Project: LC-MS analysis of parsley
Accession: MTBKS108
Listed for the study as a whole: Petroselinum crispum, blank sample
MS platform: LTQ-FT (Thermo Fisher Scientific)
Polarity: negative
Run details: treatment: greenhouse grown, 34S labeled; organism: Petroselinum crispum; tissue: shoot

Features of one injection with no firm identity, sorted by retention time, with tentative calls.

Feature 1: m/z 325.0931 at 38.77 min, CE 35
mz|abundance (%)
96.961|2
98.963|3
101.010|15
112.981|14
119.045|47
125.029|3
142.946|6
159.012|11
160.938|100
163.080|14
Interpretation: Ion formula probably C15H17O8-. A better scan would help confirm this. Much of the strong signal is not assigned to this ion.

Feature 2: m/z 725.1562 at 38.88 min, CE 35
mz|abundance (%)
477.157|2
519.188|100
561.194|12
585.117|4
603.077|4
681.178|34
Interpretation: No formula scored well. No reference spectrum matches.

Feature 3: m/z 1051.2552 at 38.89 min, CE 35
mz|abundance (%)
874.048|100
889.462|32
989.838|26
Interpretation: Ion formula probably C46H51O28-. A better scan would help confirm this. Much of the strong signal is not assigned to this ion.

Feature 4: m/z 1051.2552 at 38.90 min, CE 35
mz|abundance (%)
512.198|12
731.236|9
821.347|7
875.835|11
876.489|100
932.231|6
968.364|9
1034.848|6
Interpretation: Ion formula probably C46H51O28-. A better scan would help confirm this. Much of the strong signal is not assigned to this ion.

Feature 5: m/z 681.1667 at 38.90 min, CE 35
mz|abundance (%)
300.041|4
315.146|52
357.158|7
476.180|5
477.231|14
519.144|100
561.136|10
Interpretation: Ion formula probably C30H33O18-. A better scan would help confirm this. Much of the strong signal is not assigned to this ion.

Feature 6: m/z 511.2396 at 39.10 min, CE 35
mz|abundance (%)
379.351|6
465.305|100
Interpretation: Ion formula probably C22H39O13-. A better scan would help confirm this. Much of the strong signal is not assigned to this ion.

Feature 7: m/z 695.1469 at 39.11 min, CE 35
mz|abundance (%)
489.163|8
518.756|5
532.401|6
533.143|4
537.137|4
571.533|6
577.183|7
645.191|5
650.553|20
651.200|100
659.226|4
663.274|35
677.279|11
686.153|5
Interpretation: Ion formula probably C30H31O19-. Much of the strong signal is not assigned to this ion.

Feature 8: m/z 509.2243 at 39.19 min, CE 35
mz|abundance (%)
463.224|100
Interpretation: Ion formula probably C22H37O13-.

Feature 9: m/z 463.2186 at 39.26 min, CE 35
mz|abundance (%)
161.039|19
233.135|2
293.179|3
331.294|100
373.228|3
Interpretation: Ion formula probably C21H35O11-. Another ion of the same compound would help confirm this. Much of the strong signal is not assigned to this ion.

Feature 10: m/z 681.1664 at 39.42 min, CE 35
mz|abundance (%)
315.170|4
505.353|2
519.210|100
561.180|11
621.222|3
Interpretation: Ion formula probably C30H33O18-. A better scan would help confirm this. Much of the strong signal is not assigned to this ion.

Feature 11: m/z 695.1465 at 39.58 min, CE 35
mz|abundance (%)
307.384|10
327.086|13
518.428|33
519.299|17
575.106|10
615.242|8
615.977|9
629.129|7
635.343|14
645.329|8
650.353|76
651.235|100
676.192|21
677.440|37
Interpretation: Ion formula probably C30H31O19-. Much of the strong signal is not assigned to this ion.

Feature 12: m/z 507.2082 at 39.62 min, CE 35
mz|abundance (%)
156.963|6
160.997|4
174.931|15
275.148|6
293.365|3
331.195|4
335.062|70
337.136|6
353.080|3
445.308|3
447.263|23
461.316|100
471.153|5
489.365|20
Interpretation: Ion formula probably C22H35O13-. Another ion of the same compound would help confirm this. Much of the strong signal is not assigned to this ion.

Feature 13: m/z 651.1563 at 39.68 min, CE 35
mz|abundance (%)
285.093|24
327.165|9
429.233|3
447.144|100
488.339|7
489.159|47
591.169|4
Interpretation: Ranked ion formulas (unconfirmed): C21H37N2O17P2- (89% of fragment height). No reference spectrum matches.

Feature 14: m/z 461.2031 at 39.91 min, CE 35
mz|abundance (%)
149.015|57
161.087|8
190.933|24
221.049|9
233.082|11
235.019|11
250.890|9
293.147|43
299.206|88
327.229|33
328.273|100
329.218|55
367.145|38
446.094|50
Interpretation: Ion formula probably C21H33O11-. A better scan would help confirm this. Much of the strong signal is not assigned to this ion.

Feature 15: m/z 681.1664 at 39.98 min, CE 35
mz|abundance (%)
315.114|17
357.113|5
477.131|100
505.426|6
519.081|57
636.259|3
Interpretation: Ranked ion formulas (unconfirmed): C24H34N4O17P- (75% of fragment height). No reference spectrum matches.

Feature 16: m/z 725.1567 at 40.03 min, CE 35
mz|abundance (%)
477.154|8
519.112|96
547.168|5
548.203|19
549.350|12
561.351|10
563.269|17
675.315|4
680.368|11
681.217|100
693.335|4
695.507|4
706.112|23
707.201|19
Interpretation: Ion formula probably C31H33O20-. Much of the strong signal is not assigned to this ion.

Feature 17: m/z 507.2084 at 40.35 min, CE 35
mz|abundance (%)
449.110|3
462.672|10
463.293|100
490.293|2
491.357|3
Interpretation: Ion formula probably C22H35O13-. Another ion of the same compound would help confirm this. Much of the strong signal is not assigned to this ion.

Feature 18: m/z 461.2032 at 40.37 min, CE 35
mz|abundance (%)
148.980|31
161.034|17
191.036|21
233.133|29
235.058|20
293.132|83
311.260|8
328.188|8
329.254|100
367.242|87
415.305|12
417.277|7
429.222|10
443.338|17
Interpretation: Ion formula probably C21H33O11-. A better scan would help confirm this. Much of the strong signal is not assigned to this ion.

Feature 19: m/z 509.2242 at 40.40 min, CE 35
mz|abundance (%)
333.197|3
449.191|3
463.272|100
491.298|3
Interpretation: Ion formula probably C22H37O13-. A better scan would help confirm this. Much of the strong signal is not assigned to this ion.

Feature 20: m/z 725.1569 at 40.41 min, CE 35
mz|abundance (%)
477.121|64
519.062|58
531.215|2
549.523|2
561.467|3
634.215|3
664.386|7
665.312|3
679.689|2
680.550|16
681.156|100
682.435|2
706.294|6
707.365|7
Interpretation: Ion formula probably C31H33O20-. A better scan would help confirm this.

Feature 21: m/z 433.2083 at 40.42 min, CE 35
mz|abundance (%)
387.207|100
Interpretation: Ion formula probably C20H33O10-. A better scan would help confirm this.

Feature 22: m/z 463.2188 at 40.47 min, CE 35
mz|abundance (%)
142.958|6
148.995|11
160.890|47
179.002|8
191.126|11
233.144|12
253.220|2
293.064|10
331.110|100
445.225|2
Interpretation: Ion formula probably C21H35O11-. Another ion of the same compound would help confirm this. Much of the strong signal is not assigned to this ion.

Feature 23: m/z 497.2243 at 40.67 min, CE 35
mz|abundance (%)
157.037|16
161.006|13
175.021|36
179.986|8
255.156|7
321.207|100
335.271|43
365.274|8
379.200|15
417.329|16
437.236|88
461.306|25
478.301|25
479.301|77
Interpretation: Ion formula probably C21H37O13-. A better scan would help confirm this. Much of the strong signal is not assigned to this ion.

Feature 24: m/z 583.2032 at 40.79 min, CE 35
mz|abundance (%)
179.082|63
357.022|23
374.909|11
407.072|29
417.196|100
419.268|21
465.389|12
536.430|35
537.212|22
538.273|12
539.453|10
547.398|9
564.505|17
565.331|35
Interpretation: Ion formula probably C27H35O14-. A better scan would help confirm this. Much of the strong signal is not assigned to this ion.

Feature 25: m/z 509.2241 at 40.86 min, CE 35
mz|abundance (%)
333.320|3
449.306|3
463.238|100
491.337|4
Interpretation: Ion formula probably C22H37O13-. Another ion of the same compound would help confirm this. Much of the strong signal is not assigned to this ion.

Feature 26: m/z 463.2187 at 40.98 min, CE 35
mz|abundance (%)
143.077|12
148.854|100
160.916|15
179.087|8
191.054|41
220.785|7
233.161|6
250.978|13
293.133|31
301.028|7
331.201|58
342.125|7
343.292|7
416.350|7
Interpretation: Ion formula probably C21H35O11-. A better scan would help confirm this. Much of the strong signal is not assigned to this ion.

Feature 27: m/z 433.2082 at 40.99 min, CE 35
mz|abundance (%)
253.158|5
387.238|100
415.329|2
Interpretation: The ion is C20H33O10-. A better scan would help confirm this. Much of the strong signal is not assigned to this ion.

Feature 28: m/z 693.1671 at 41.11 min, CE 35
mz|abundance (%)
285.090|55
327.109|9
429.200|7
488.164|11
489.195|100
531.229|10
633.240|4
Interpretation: Ranked ion formulas (unconfirmed): C23H39N2O18P2- (91% of fragment height). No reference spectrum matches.

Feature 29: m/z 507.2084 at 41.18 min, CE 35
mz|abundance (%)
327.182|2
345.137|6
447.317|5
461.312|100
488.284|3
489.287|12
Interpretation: Ion formula probably C22H35O13-. Another ion of the same compound would help confirm this. Much of the strong signal is not assigned to this ion.
